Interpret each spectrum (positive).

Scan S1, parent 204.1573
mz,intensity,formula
151.111,100,C10H15O+ (2 H2O + NH3 lost)
109.101,97,C8H13+ (C2H9NO3 lost)
169.120,56,
133.102,55,C10H13+ (H9NO3 lost)
186.075,31,
151.071,21,
107.083,18,C8H11+ (C2H11NO3 lost)
187.098,16,
187.080,15,
152.115,12,
Call: Ion formula probably C10H22NO3+. This scan alone may not settle the call. Estimated probability 0.69. Elutes at 0.4 min.

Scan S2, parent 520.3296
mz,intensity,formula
520.332,100,C22H50NO12+ (precursor)
503.306,98,C22H47O12+ (NH3 lost)
133.086,64,C6H13O3+ (piece *CCOCCOCCO)
177.111,45,C8H17O4+ (piece *CCOCCOCCOCCO)
89.061,34,C4H9O2+ (piece *CCOCCO)
504.308,26,
221.136,14,C10H21O5+ (piece *CCOCCOCCOCCOCCO)
265.164,7,C12H25O6+ (piece *CCOCCOCCOCCOCCOCCO)
309.189,6,
197.116,5,C11H17O3+
Call: Likely undecaethylene glycol, OCCOCCOCCOCCOCCOCCOCCOCCOCCOCCOCCO (C22H46O12, [M+NH4]+). Estimated probability 0.86. Elutes at 0.4 min.
Possible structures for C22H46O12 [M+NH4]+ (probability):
  undecaethylene glycol, OCCOCCOCCOCCOCCOCCOCCOCCOCCOCCOCCO: 0.86
  not listed: 0.14

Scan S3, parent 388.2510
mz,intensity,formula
371.227,100,C16H35O9+ (NH3 lost)
133.086,54,C6H13O3+ (piece *CCOCCOCCO)
177.111,35,C8H17O4+ (piece *CCOCCOCCOCCO)
89.061,32,C4H9O2+ (piece *CCOCCO)
372.229,21,
388.253,17,C16H38NO9+ (precursor)
221.137,8,
283.173,6,C12H27O7+ (piece *OCCOCCOCCOCCOCCOCCO)
327.199,6,C14H31O8+ (piece *OCCOCCOCCOCCOCCOCCOCCO)
134.088,4,
Call: Likely Octaethylene glycol, OCCOCCOCCOCCOCCOCCOCCOCCO (C16H34O9, [M+NH4]+). Likely class: Organooxygen compounds. This scan alone may not settle the call. Estimated probability 0.85. Elutes at 0.5 min.
Possible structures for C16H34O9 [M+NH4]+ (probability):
  Octaethylene glycol, OCCOCCOCCOCCOCCOCCOCCOCCO: 0.85
  not listed: 0.15

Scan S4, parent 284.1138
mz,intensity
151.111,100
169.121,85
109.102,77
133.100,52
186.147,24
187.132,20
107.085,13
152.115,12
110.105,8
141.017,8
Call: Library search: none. Formula: undetermined. By mass alone: 109.102 C8H13+. Elutes at 0.5 min.

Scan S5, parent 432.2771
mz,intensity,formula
415.254,100,C18H39O10+ (NH3 lost)
133.086,75,C6H13O3+ (piece *CCOCCOCCO)
177.111,43,C8H17O4+ (piece *CCOCCOCCOCCO)
432.279,42,C18H42NO10+ (precursor)
89.061,41,C4H9O2+ (piece *CCOCCO)
416.256,22,
413.272,20,
221.136,15,C10H21O5+ (piece *CCOCCOCCOCCOCCO)
87.045,13,C4H7O2+
430.296,11,
Call: Likely Nonaethylene glycol, OCCOCCOCCOCCOCCOCCOCCOCCOCCO (C18H38O10, [M+NH4]+). Likely class: Organooxygen compounds. Estimated probability 0.84. Elutes at 0.6 min.
Possible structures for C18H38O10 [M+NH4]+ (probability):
  Nonaethylene glycol, OCCOCCOCCOCCOCCOCCOCCOCCOCCO: 0.84
  not listed: 0.16

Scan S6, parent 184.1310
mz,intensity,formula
156.137,100,C9H18NO+ (CO lost)
72.083,51,
184.132,30,C10H18NO2+ (precursor)
167.105,15,C10H15O2+ (NH3 lost)
167.065,15,
157.140,13,
167.087,12,
125.029,10,
125.058,10,C7H9O2+ (C3H9N lost)
153.055,9,
Call: Ion formula probably C10H18NO2+. This scan alone may not settle the call. Estimated probability 0.84. Elutes at 0.6 min.
Possible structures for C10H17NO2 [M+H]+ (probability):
  Methyprylon, CCC1(CC)C(=O)NCC(C)C1=O: 0.25
  not listed: 0.75

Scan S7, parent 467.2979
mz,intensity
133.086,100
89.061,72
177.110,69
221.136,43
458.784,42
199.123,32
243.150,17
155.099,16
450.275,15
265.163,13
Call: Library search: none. Formula: undetermined. By mass alone: 89.061 C4H9O2+. Elutes at 0.6 min.

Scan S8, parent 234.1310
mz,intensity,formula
217.106,100,C10H17O5+ (NH3 lost)
173.080,28,C8H13O4+ (C2H7NO lost)
155.069,13,C8H11O3+ (C2H9NO2 lost)
218.110,8,
111.044,6,C6H7O2+ (C4H13NO3 lost)
Call: Likely Lactone G (AA-DEG), O=C1CCCCC(=O)OCCOCCO1 (C10H16O5, [M+NH4]+). Estimated probability 0.85. Elutes at 0.6 min.
Possible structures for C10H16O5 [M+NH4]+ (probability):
  Lactone G (AA-DEG), O=C1CCCCC(=O)OCCOCCO1: 0.85
  not listed: 0.15

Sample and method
Source given for the study: eudicotyledons
MS platform: Maxis II q-TOF
Preparation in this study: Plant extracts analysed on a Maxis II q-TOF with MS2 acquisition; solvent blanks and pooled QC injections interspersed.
Data set: Various plant parts
Keywords: Euphorbia, LC-MS
